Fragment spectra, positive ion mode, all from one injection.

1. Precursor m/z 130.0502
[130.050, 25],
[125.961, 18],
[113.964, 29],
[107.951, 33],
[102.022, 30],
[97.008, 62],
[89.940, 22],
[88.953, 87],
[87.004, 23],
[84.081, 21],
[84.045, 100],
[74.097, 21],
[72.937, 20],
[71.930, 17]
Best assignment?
The ion is C5H8NO3+. Possibly formed in the source. Much of the strong signal is not assigned to this ion. Observed at 2.0 min.

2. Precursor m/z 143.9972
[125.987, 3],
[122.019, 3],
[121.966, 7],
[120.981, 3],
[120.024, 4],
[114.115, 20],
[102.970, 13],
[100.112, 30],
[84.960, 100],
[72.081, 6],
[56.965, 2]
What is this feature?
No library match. No confident formula. Observed at 2.4 min.

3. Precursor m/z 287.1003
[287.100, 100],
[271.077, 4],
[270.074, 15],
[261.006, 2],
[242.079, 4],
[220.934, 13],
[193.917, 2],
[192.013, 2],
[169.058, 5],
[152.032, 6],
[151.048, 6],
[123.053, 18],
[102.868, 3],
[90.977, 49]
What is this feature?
C13H16N2O4, seen as [M+Na]+; assigned to Phenylacetylglutamine, NC(=O)CCC(NC(=O)Cc1ccccc1)C(=O)O. Observed at 2.0 min.

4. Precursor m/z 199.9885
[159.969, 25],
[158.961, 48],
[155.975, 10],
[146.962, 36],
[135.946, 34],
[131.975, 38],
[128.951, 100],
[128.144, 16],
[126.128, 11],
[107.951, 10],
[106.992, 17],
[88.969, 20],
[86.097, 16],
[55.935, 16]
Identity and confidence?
Reads as inorganic or metal-containing ion. Confidence 0.80. Observed at 2.3 min.

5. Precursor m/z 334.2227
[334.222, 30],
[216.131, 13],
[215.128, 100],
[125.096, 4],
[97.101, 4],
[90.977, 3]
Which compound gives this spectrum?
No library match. Ranked ion formulas (unconfirmed): C16H32NO6+ (77% of fragment height). Under C16H32NO6+: assigned ions: 215.128 C11H19O4+, 125.096 C8H13O+. Observed at 2.6 min.

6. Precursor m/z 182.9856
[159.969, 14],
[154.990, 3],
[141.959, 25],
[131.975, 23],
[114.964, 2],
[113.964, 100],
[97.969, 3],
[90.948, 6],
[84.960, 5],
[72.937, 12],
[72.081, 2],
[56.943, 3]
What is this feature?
Reads as inorganic or metal-containing ion. Confidence 0.80. Observed at 2.4 min.

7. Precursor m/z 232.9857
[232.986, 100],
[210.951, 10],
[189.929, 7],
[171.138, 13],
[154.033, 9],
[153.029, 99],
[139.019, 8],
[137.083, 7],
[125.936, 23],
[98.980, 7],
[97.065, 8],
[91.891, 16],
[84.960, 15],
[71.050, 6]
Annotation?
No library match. No confident formula. Neutral losses: SO3 to 153.029. Small ions: 153.029 C6H5N2O3+. Observed at 2.5 min.

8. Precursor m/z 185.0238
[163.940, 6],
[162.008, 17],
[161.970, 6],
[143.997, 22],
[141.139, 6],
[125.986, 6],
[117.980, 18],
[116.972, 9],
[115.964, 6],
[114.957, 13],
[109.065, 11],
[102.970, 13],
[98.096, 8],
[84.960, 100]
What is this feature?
Reads as inorganic or metal-containing ion. Confidence 0.80. Observed at 2.4 min.

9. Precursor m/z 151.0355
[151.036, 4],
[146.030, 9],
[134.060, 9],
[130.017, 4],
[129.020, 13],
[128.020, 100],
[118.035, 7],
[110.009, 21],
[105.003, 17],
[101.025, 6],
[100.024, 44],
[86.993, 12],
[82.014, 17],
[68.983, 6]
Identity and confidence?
Likely magnesium adduct ion: MgC5H7N2O2+. Confidence 0.79. Observed at 1.9 min.

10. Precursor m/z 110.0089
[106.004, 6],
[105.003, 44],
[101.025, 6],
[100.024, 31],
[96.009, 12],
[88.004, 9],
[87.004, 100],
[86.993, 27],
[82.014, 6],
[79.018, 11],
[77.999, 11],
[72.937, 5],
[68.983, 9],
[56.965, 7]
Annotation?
Likely magnesium adduct ion: MgC3H4NO2+. Confidence 0.94. Observed at 2.3 min.

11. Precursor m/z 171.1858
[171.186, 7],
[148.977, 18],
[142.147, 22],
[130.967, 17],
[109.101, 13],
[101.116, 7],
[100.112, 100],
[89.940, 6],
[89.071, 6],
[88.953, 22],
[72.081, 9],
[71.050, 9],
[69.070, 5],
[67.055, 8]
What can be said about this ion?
C10H23N2+; most likely C10H22N2 as [M+H]+. No structure assigned. Confidence 0.86. Observed at 2.6 min.

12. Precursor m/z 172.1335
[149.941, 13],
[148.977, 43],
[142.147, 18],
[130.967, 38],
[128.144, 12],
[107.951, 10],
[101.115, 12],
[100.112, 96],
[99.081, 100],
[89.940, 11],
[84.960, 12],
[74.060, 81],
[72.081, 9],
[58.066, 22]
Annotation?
Fragment formulas: 100.112 C6H14N+, 99.081 C6H11O+. C9H18NO2+; most likely C9H17NO2 as [M+H]+. No structure assigned. Confidence 0.85. Observed at 2.2 min.

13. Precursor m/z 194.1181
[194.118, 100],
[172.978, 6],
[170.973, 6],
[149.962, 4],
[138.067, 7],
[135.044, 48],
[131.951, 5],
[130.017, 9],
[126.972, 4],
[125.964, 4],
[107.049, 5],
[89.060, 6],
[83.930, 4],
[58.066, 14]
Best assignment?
Ion formula probably C11H16NO2+. Confidence 0.62. Observed at 2.4 min.
Possible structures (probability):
- (3-carboxyphenyl)methyl-trimethylazanium, C[N+](C)(C)Cc1cccc(C(=O)O)c1 as [M]+: 34%
- (4-carboxyphenyl)methyl-trimethylazanium, C[N+](C)(C)Cc1ccc(C(=O)O)cc1 as [M]+: 12%
- 1,3-Benzodioxolylbutanamine, CCC(N)Cc1ccc2c(c1)OCO2 as [M+H]+: 5%
- something else: 49%

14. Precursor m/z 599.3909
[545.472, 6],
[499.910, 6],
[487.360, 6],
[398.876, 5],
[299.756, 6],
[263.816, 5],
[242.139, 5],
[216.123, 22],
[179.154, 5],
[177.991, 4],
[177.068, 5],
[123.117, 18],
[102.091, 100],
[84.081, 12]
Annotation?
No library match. No confident formula. Small ions: 123.117 C9H15+, 102.091 C5H12NO+, 84.081 C5H10N+. Observed at 2.5 min.

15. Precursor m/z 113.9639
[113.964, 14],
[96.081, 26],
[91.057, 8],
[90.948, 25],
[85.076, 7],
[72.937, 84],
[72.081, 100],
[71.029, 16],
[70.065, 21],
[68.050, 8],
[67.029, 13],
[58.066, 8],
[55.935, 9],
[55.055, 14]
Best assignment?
Likely iron adduct ion: FeC2H4NO+. A better scan would help confirm this. Confidence 0.95. Observed at 2.2 min.

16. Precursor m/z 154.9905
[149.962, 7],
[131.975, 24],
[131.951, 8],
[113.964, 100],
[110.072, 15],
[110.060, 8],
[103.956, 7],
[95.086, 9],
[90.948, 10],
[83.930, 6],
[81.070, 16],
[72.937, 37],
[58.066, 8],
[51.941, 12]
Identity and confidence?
Reads as inorganic or metal-containing ion. Confidence 0.80. Observed at 2.6 min.

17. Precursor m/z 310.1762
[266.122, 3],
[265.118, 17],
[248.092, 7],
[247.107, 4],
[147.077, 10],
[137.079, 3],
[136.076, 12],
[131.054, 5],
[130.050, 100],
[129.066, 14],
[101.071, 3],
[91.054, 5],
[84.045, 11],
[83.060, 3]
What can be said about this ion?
Ion formula probably C15H24N3O4+. Class: Carboxylic acids and derivatives. Confidence 0.89. Observed at 2.0 min.

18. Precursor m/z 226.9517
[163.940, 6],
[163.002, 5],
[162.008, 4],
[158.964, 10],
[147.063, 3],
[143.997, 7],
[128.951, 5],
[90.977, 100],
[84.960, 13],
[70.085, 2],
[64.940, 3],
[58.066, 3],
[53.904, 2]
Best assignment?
Reads as inorganic or metal-containing ion. Confidence 0.80. Observed at 2.5 min.

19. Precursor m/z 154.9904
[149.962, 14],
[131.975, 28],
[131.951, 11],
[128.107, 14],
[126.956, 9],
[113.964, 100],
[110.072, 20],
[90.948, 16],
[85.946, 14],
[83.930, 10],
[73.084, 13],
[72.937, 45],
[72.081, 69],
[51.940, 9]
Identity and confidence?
Likely iron adduct ion: FeC4H7N2O+. Confidence 0.94. Observed at 2.1 min.

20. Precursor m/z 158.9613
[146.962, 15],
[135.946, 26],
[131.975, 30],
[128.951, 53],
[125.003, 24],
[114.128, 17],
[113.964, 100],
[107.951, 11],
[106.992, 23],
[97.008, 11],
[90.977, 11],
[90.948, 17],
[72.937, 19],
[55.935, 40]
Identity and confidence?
Reads as inorganic or metal-containing ion. Confidence 0.80. Observed at 2.2 min.

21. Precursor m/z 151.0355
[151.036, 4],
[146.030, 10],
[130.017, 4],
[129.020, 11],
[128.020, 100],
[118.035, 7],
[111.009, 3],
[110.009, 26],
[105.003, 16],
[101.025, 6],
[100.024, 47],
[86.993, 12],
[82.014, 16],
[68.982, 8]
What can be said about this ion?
Likely magnesium adduct ion: MgC5H7N2O2+. Confidence 0.79. Observed at 2.6 min.

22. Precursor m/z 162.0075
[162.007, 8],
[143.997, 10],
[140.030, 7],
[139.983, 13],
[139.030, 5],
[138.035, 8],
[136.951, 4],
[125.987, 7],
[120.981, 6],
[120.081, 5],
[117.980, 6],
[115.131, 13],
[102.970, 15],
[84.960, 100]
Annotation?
Reads as inorganic or metal-containing ion. Confidence 0.80. Observed at 2.1 min.

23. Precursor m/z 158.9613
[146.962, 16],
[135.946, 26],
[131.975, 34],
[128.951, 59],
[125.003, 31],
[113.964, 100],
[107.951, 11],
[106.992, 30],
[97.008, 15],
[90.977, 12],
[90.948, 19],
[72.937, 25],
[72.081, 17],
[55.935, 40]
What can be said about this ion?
Reads as inorganic or metal-containing ion. Confidence 0.80. Observed at 2.5 min.

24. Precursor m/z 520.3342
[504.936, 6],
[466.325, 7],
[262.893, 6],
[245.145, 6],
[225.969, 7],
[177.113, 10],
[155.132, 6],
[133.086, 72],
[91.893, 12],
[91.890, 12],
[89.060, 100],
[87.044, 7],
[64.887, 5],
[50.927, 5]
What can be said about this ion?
[M+NH4]+ of C22H46O12; best candidate, uncertain: undecaethylene glycol, OCCOCCOCCOCCOCCOCCOCCOCCOCCOCCOCCO. Class: Organooxygen compounds. A better scan would help confirm this. Confidence 0.59. Observed at 2.7 min.
Possible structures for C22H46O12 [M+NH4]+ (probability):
- undecaethylene glycol, OCCOCCOCCOCCOCCOCCOCCOCCOCCOCCOCCO: 59%
- something else: 41%

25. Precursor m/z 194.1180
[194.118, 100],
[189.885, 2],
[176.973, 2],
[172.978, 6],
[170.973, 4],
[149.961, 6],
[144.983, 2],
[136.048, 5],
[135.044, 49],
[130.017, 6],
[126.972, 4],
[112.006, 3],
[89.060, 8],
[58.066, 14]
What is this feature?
Main product ions: 135.044 C8H7O2+, 58.066 C3H8N+. Ion formula probably C11H16NO2+. Confidence 0.66. Observed at 2.0 min.
Possible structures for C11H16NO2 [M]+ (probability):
- (3-carboxyphenyl)methyl-trimethylazanium, C[N+](C)(C)Cc1cccc(C(=O)O)c1: 40%
- (4-carboxyphenyl)methyl-trimethylazanium, C[N+](C)(C)Cc1ccc(C(=O)O)cc1: 5%
- something else: 55%

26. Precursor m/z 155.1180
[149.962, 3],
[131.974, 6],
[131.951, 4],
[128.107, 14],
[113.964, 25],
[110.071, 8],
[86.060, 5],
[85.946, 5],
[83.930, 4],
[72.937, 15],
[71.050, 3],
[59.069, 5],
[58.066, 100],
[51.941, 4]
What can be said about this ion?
C8H15N2O+; most likely C8H14N2O as [M+H]+. No structure assigned. Confidence 0.80. Observed at 2.0 min.
Possible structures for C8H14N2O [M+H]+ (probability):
- N-(2-cyanopropan-2-yl)-2-methylpropanamide, CC(C)C(=O)NC(C)(C)C#N: 9%
- N-(1-cyanopropyl)butanamide, CCCC(=O)NC(C#N)CC: 7%
- N-(1-cyanopropyl)-2-methylpropanamide, CCC(C#N)NC(=O)C(C)C: 6%
- something else: 78%

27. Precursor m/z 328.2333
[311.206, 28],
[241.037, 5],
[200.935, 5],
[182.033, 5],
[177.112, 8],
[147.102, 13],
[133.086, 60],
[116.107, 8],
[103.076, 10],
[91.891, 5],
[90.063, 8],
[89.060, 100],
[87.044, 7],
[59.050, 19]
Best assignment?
[M+NH4]+ of C14H30O7; best candidate, uncertain: COCCOCCOCCOCCOCCOCCOC. Class: Organooxygen compounds. Confidence 0.59. Observed at 2.5 min.
Possible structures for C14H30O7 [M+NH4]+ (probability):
- COCCOCCOCCOCCOCCOCCOC: 59%
- something else: 41%

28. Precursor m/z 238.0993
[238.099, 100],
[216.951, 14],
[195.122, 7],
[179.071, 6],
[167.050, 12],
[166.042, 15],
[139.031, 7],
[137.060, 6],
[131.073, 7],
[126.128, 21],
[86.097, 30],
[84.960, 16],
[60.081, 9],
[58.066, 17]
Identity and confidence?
[M+H-H2O]+ of C13H18ClNO2; best candidate, uncertain: Radafaxine, CC1NC(C)(C)COC1(O)c1cccc(Cl)c1. Class: Oxazinanes. A better scan would help confirm this. Confidence 0.62. Observed at 2.7 min.
Possible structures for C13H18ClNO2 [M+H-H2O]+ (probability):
- Radafaxine, CC1NC(C)(C)COC1(O)c1cccc(Cl)c1: 62%
- hydroxybupropion, CC(NC(C)(C)CO)C(=O)c1cccc(Cl)c1: 21%
- something else: 17%

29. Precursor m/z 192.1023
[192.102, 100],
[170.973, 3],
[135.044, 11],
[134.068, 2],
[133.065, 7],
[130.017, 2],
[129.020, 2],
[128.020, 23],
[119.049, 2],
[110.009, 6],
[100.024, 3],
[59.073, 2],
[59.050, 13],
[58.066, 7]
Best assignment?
The ion is C11H14NO2+. Another ion of the same compound would help confirm this. Confidence 0.96. Observed at 2.2 min.

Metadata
Species: Homo sapiens
Acquired on: Q Exactive
Sample: material: serum
Project: U19 T1000 Serum Untargeted Metabolomics
